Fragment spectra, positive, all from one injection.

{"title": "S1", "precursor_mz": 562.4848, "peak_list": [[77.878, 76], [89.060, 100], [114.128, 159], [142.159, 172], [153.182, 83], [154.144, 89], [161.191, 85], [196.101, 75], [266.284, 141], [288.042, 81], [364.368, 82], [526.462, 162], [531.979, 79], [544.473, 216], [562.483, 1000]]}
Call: Best ion formula, uncertain: C35H64NO4+. Confidence 0.74. The spectrum may be mixed. It comes off at 5.4 min. Energy setting: 35.
Ranked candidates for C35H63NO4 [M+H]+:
- 35-aminobacteriohopane-31,32,33,34-tetrol, CC(CC(O)C(O)C(O)C(O)CN)C1CCC2(C)C1CCC1(C)C2CCC2C3(C)CCCC(C)(C)C3CCC21C, p=0.10
- not listed, p=0.90
Peaks:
- m/z 562.483 C35H64NO4+ (precursor)
- m/z 544.473 C35H62NO3+ loss of H2O
- m/z 526.462 C35H60NO2+ loss of 2 H2O
- m/z 266.284 C18H36N+
- m/z 142.159 C9H20N+
- m/z 114.128 C7H16N+

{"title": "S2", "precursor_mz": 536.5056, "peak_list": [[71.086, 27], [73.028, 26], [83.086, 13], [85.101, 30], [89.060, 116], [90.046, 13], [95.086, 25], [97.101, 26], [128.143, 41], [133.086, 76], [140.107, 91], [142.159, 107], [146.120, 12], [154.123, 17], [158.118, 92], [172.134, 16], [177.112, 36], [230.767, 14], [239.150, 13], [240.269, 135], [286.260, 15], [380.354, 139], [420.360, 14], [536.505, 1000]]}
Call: Best ion formula, uncertain: C34H66NO3+. Confidence 0.66. The spectrum may be mixed. It comes off at 5.4 min. Energy setting: 35.
Peaks:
- m/z 536.505 C34H66NO3+ (precursor)
- m/z 420.360 C27H48O3+•
- m/z 380.354 C24H46NO2+
- m/z 240.269 C16H34N+
- m/z 172.134 C9H18NO2+
- m/z 158.118 C8H16NO2+
- m/z 154.123 C9H16NO+
- m/z 142.159 C9H20N+
- m/z 140.107 C8H14NO+
- m/z 128.143 C8H18N+
- m/z 97.101 C7H13+
- m/z 95.086 C7H11+
- m/z 85.101 C6H13+
- m/z 83.086 C6H11+
- m/z 73.028 C3H5O2+
- m/z 71.086 C5H11+

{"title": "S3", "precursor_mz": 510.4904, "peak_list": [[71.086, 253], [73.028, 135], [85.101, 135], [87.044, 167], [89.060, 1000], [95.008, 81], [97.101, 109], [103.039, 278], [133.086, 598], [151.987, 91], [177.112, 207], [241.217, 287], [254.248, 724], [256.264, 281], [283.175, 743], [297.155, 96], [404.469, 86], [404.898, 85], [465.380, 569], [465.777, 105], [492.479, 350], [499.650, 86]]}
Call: Best ion formula, uncertain: C32H64NO3+. Confidence 0.61. The spectrum may be mixed. It comes off at 5.5 min. Energy setting: 35.
Ranked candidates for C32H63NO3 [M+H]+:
- N-myristoyl-3-ketodihydrosphingosine, CCCCCCCCCCCCCCCC(=O)C(CO)NC(=O)CCCCCCCCCCCCC, p=0.18
- not listed, p=0.82
Peaks:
- m/z 492.479 C32H62NO2+ loss of H2O
- m/z 256.264 C16H34NO+
- m/z 254.248 C16H32NO+
- m/z 241.217 C15H29O2+
- m/z 103.039 C4H7O3+
- m/z 97.101 C7H13+
- m/z 87.044 C4H7O2+
- m/z 85.101 C6H13+
- m/z 73.028 C3H5O2+
- m/z 71.086 C5H11+

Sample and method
Source: Homo sapiens
Mass spectrometer: Obitrap ID-X Tribrid
Sample metadata: method: reversed-phase C18, positive ESI, lipidomics; decomposition stage: Skeletonised; time: 219 days post-mortem; clinical group: deceased body donor; material: tibial bone
Data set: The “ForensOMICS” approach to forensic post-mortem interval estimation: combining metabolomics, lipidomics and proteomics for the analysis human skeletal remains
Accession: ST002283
